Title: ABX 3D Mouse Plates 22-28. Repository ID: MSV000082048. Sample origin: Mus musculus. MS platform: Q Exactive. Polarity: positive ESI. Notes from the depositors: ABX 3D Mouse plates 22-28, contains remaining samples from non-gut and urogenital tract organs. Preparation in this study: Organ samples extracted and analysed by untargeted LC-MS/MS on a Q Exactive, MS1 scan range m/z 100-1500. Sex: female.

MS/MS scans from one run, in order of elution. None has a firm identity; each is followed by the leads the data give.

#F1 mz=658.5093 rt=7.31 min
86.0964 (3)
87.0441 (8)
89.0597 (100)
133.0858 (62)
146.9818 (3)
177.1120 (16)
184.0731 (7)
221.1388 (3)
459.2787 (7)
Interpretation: C33H72NO11+; most likely C33H68O11 as [M+NH4]+. No structure assigned. Confidence 0.78.
Chance of each structure for C33H68O11 [M+NH4]+: C13-Alcohol-10-ethoxylate, CCCCCCCCCCCCCOCCOCCOCCOCCOCCOCCOCCOCCOCCOCCO, p=0.23; CCCCCCCCCCCC(C)OCCOCCOCCOCCOCCOCCOCCOCCOCCOCCO, p=0.20; CC(C)CCCCCCCCCCOCCOCCOCCOCCOCCOCCOCCOCCOCCOCCO, p=0.05; not listed, p=0.52
Annotated peaks: 459.2787 C20H43O11+; 177.1120 C8H17O4+; 133.0858 C6H13O3+; 89.0597 C4H9O2+; 87.0441 C4H7O2+

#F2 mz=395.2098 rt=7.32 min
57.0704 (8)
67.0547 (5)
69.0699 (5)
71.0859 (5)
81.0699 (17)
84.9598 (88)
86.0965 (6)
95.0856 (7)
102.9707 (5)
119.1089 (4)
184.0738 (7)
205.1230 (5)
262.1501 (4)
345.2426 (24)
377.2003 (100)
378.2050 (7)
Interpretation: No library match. No confident formula. Neutral losses: H2O to 377.2003. Small ions: 95.0856 C7H11+, 86.0965 C5H12N+, 81.0699 C6H9+.

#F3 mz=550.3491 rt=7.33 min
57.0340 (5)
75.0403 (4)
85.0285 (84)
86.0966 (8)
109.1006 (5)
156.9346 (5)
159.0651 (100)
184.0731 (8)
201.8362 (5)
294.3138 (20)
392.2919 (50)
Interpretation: Tentatively the lipid PE O-22:2;O (C27H52NO8P, [M+H]+). Confidence 0.84.
Annotated peaks: 392.2919 C20H43NO4P+; 184.0731 C5H15NO4P+; 159.0651 C7H11O4+; 109.1006 C8H13+; 86.0966 C5H12N+; 85.0285 C4H5O2+; 57.0340 C3H5O+

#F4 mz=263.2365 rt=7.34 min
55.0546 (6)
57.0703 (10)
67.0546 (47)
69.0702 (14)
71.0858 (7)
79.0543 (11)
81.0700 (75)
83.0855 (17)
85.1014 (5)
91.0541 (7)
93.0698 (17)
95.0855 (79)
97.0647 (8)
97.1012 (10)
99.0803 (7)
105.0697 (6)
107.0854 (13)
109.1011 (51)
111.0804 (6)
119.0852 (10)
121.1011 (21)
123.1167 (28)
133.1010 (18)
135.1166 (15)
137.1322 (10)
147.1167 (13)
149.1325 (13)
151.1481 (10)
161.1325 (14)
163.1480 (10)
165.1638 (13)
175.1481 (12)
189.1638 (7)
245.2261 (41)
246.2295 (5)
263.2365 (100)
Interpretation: Composition C18H31O+; not identified further. Confidence 1.00.
Annotated peaks: 263.2365 precursor; 245.2261 C18H29+ (loss of H2O); 189.1638 C14H21+ (loss of C4H10O); 175.1481 C13H19+ (loss of C5H12O); 165.1638 C12H21+ (loss of C6H10O); 163.1480 C12H19+; 161.1325 C12H17+; 151.1481 C11H19+; 149.1325 C11H17+; 147.1167 C11H15+; 137.1322 C10H17+; 135.1166 C10H15+; 133.1010 C10H13+; 123.1167 C9H15+; 121.1011 C9H13+; 119.0852 C9H11+; 111.0804 C7H11O+; 109.1011 C8H13+; 107.0854 C8H11+; 105.0697 C8H9+; 99.0803 C6H11O+; 97.1012 C7H13+; 97.0647 C6H9O+; 95.0855 C7H11+; 93.0698 C7H9+; 91.0541 C7H7+; 85.1014 C6H13+; 83.0855 C6H11+; 81.0700 C6H9+; 79.0543 C6H7+; 71.0858 C5H11+; 69.0702 C5H9+; 67.0546 C5H7+; 57.0703 C4H9+; 55.0546 C4H7+

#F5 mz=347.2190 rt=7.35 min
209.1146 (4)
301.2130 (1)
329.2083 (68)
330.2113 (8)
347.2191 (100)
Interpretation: C19H32NaO4+; most likely C19H32O4 as [M+Na]+. No structure assigned. Confidence 0.81.
Annotated peaks: 347.2191 precursor; 329.2083 C19H30NaO3+ (loss of H2O); 209.1146 C10H18NaO3+

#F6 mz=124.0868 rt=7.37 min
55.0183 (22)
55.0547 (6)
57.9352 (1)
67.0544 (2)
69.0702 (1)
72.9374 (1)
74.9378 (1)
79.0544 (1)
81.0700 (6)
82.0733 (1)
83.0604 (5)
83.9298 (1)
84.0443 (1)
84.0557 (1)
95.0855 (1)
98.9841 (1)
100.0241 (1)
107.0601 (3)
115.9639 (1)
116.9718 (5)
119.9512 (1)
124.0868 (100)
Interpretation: C6H10N3+; most likely C6H9N3 as [M+H]+. No structure assigned.

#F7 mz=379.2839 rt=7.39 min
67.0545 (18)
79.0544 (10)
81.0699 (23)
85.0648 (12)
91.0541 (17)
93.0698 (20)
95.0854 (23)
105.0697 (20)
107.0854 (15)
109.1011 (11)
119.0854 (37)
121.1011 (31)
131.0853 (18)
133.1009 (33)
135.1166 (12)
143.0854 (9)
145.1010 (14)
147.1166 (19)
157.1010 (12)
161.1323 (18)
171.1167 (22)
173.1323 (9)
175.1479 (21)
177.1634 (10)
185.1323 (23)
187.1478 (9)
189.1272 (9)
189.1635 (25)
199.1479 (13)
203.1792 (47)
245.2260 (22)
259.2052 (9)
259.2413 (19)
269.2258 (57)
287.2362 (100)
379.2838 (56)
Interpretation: C23H39O4+; most likely C23H38O4 as [M+H]+. No structure assigned. Class: Glycerolipids. Confidence 0.99.
Annotated peaks: 379.2838 precursor; 287.2362 C20H31O+ (loss of C3H8O3); 269.2258 C20H29+; 259.2413 C19H31+; 259.2052 C18H27O+; 245.2260 C18H29+; 203.1792 C15H23+; 199.1479 C15H19+; 189.1635 C14H21+; 189.1272 C13H17O+; 187.1478 C14H19+; 185.1323 C14H17+; 177.1634 C13H21+; 175.1479 C13H19+; 173.1323 C13H17+; 171.1167 C13H15+; 161.1323 C12H17+; 157.1010 C12H13+; 147.1166 C11H15+; 145.1010 C11H13+; 143.0854 C11H11+; 135.1166 C10H15+; 133.1009 C10H13+; 131.0853 C10H11+; 121.1011 C9H13+; 119.0854 C9H11+; 109.1011 C8H13+; 107.0854 C8H11+; 105.0697 C8H9+; 95.0854 C7H11+; 93.0698 C7H9+; 91.0541 C7H7+; 85.0648 C5H9O+; 81.0699 C6H9+; 79.0544 C6H7+; 67.0545 C5H7+

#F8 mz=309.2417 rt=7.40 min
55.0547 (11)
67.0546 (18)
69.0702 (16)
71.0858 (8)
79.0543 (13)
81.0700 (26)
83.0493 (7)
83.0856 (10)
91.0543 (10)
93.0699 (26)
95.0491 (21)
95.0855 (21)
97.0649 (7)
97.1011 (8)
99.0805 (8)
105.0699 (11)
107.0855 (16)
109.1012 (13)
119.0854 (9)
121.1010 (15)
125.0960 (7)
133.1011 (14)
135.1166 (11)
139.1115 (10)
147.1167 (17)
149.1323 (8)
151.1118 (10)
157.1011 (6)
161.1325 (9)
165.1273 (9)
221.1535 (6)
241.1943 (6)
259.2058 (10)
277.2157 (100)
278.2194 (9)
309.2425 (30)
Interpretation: Probably FA 18:3;O methyl ester, C19H32O3, as [M+H]+. Confidence 0.73.
Annotated peaks: 309.2425 precursor; 277.2157 C18H29O2+ (loss of CH4O); 259.2058 C18H27O+ (loss of CH6O2); 241.1943 C18H25+ (loss of CH8O3); 221.1535 C14H21O2+ (loss of C5H12O); 165.1273 C11H17O+; 161.1325 C12H17+; 157.1011 C12H13+; 151.1118 C10H15O+; 149.1323 C11H17+; 147.1167 C11H15+; 139.1115 C9H15O+; 135.1166 C10H15+; 133.1011 C10H13+; 125.0960 C8H13O+; 121.1010 C9H13+; 119.0854 C9H11+; 109.1012 C8H13+; 107.0855 C8H11+; 105.0699 C8H9+; 99.0805 C6H11O+; 97.1011 C7H13+; 97.0649 C6H9O+; 95.0855 C7H11+; 95.0491 C6H7O+; 93.0699 C7H9+; 91.0543 C7H7+; 83.0856 C6H11+; 83.0493 C5H7O+; 81.0700 C6H9+; 79.0543 C6H7+; 71.0858 C5H11+; 69.0702 C5H9+; 67.0546 C5H7+; 55.0547 C4H7+

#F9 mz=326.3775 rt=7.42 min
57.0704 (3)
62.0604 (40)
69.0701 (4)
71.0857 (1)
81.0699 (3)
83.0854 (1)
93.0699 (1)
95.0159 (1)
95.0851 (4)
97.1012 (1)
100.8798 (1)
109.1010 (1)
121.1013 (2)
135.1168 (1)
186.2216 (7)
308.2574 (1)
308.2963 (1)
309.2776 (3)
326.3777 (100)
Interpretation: Composition C22H48N+; not identified further. A better scan would help confirm this.

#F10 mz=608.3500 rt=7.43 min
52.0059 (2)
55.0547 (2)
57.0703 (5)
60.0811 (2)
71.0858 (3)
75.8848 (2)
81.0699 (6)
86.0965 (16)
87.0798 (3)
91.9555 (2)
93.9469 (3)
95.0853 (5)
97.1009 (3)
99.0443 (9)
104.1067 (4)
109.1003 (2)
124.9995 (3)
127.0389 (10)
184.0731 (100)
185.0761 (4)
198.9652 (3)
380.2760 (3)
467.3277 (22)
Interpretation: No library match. No confident formula. Small ions: 127.0389 C6H7O3+, 99.0443 C5H7O2+, 95.0853 C7H11+, 86.0965 C5H12N+, 81.0699 C6H9+.

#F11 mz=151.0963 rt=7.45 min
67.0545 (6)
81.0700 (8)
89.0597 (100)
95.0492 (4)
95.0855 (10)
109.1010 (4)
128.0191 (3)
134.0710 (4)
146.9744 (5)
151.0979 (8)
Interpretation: Likely Triethylene glycol, OCCOCCOCCO (C6H14O4, [M+H]+). Confidence 0.79.
Chance of each structure for C6H14O4 [M+H]+: Triethylene glycol, OCCOCCOCCO, p=0.79; not listed, p=0.21
Annotated peaks: 151.0979 precursor; 89.0597 C4H9O2+ (piece *CCOCCO); 67.0545 C5H7+ (loss of CH8O4)

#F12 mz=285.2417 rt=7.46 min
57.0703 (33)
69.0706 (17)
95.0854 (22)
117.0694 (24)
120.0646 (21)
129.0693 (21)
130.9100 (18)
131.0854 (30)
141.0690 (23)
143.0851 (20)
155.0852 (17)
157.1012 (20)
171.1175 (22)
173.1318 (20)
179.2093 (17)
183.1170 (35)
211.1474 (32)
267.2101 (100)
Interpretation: Ion formula probably C17H33O3+. A better scan would help confirm this.

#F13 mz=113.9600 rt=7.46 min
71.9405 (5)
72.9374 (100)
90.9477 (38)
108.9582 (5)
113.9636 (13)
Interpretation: Reads as inorganic or metal-containing ion. Confidence 0.80.

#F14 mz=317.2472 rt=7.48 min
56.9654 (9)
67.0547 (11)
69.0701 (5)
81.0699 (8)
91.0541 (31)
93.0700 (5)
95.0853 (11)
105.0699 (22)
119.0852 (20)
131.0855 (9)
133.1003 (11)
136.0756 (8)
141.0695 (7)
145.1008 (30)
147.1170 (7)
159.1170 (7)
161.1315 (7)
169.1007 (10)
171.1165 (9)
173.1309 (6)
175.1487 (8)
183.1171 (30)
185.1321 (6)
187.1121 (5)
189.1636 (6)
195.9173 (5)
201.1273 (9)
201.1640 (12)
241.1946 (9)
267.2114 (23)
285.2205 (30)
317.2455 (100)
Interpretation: C21H33O2+; most likely C21H32O2 as [M+H]+. No structure assigned. Confidence 0.72.
Annotated peaks: 317.2455 precursor; 285.2205 C20H29O+ (loss of CH4O); 267.2114 C20H27+ (loss of CH6O2); 241.1946 C18H25+ (loss of C3H8O2); 201.1640 C15H21+; 201.1273 C14H17O+; 189.1636 C14H21+; 187.1121 C13H15O+; 185.1321 C14H17+; 175.1487 C13H19+; 171.1165 C13H15+; 169.1007 C13H13+; 161.1315 C12H17+; 159.1170 C12H15+; 147.1170 C11H15+; 145.1008 C11H13+; 141.0695 C11H9+; 133.1003 C10H13+; 131.0855 C10H11+; 119.0852 C9H11+; 105.0699 C8H9+; 95.0853 C7H11+; 93.0700 C7H9+; 91.0541 C7H7+; 81.0699 C6H9+; 69.0701 C5H9+; 67.0547 C5H7+

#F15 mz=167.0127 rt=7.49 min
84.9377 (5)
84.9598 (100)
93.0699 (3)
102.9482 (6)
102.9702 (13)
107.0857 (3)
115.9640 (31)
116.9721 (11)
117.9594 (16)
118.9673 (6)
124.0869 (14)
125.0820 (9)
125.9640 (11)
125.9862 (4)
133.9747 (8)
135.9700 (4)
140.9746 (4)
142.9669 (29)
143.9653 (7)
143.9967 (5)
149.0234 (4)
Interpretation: Reads as inorganic or metal-containing ion. Confidence 0.80.

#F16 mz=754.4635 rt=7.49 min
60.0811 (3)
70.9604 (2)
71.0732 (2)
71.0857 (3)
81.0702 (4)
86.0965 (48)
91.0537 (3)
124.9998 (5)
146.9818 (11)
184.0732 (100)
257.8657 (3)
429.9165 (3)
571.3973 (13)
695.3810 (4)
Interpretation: Ion formula probably C38H70NNaO10P+. Confidence 0.42.
Annotated peaks: 146.9818 C2H5NaO4P+; 86.0965 C5H12N+
